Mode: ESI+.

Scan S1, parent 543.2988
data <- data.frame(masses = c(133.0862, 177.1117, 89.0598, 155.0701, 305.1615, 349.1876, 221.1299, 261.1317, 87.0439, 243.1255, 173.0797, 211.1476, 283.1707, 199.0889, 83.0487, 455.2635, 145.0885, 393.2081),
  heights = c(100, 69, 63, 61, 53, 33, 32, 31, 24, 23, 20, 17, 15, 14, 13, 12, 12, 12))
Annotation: Likely formula C24H46O13 ([M+H]+, ion C24H47O13+). (p = 0.74). Retention 12.7 min.
Peak assignments: 83.0487 C5H7O+; 87.0439 C4H7O2+; 89.0598 C4H9O2+; 133.0862 C6H13O3+; 155.0701 C8H11O3+; 173.0797 C8H13O4+; 177.1117 C8H17O4+; 211.1476 C16H19+; 261.1317 C12H21O6+; 283.1707 C19H23O2+; 305.1615 C14H25O7+; 349.1876 C16H29O8+

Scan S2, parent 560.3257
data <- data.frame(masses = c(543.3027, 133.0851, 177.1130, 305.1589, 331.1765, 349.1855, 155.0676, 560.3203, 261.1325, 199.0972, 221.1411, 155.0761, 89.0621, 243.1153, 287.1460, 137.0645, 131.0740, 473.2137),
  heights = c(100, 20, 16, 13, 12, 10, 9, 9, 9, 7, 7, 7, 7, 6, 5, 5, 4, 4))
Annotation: Ion formula probably C24H50NO13+. Another ion of the same compound would help confirm this. (p = 0.58). Retention 12.7 min.
Peak assignments: 133.0851 C6H13O3+; 177.1130 C8H17O4+; 199.0972 C10H15O4+; 243.1153 C19H15+; 261.1325 C12H21O6+; 305.1589 C14H25O7+; 543.3027 C24H47O13+

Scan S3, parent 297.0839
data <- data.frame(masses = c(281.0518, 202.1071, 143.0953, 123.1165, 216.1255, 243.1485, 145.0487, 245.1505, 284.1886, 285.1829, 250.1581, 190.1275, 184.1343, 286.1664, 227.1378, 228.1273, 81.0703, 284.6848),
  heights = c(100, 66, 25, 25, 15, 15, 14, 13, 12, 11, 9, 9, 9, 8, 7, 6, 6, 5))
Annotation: Likely magnesium adduct ion: MgC12H17O7+. (p = 0.52). Retention 13.1 min.

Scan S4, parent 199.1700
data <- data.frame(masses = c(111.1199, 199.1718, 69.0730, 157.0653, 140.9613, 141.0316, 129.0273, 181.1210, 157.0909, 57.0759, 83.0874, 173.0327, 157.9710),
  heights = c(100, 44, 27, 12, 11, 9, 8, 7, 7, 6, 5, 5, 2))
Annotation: Ion formula C12H23O2+; adduct and structure open. A better scan would help confirm this. Much of the strong signal is not assigned to this ion. Retention 13.1 min.

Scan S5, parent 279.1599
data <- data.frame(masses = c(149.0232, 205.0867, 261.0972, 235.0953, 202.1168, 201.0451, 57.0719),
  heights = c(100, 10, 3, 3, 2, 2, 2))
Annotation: [M+H]+ of C16H22O4; a weak lead is Dibutyl phthalate, CCCCOC(=O)c1ccccc1C(=O)OCCCC or something close to it. Class: Benzene and substituted derivatives. (p = 0.53). Retention 13.1 min.
Peak assignments: 149.0232 C8H5O3+; 205.0867 C12H13O3+
Chance of each structure for C16H22O4 [M+H]+: Dibutyl phthalate, CCCCOC(=O)c1ccccc1C(=O)OCCCC, p=0.53; Butyl isobutyl phthalate, CCCCOC(=O)c1ccccc1C(=O)OCC(C)C, p=0.09; Octyl hydrogen phthalate, CCCCCCCCOC(=O)c1ccccc1C(=O)O, p=0.05; other, p=0.33

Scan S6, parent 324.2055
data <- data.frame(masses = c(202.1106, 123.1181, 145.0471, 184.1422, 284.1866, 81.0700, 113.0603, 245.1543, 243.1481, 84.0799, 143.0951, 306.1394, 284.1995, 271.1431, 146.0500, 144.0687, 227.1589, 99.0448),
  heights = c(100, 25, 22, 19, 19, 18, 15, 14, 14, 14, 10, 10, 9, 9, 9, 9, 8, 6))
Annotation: Small ions: 123.1181 C9H15+, 84.0799 C5H10N+, 81.0700 C6H9+. Retention 13.1 min.

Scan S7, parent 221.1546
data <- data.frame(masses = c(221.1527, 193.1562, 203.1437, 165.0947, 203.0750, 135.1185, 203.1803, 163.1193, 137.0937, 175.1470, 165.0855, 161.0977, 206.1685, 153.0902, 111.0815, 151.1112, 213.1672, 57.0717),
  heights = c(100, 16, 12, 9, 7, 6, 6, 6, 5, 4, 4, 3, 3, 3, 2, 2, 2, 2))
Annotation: Ion formula C14H21O2+; adduct and structure open. A better scan would help confirm this. Retention 13.1 min.

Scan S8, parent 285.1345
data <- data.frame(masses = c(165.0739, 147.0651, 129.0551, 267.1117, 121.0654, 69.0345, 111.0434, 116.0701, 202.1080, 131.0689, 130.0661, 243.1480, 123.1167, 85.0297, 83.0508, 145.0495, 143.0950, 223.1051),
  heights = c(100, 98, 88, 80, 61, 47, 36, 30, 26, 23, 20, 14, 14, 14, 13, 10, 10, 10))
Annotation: Small ions: 130.0661 C9H8N+, 123.1167 C9H15+, 116.0701 C5H10NO2+, 85.0297 C4H5O2+, 69.0345 C4H5O+. Retention 13.2 min.

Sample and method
Organism or sample type: Aspergillus sydowii
Mass spectrometer: TripleTOF 5600
Preparation in this study: Cell-free supernatant lyophilized, extracted with cold acetone, resuspended in water:acetonitrile 95:5. Phenyl-Hexyl nanoLC, TripleTOF 5600+ ESI positive, data-dependent acquisition.
Strain: EXF-12860
Material: culture supernatant
Method: TripleTOF 5600+ positive, Phenyl-Hexyl nanoLC
Treatment: 1 M NaCl (optimal)
Time: 4 days
Study: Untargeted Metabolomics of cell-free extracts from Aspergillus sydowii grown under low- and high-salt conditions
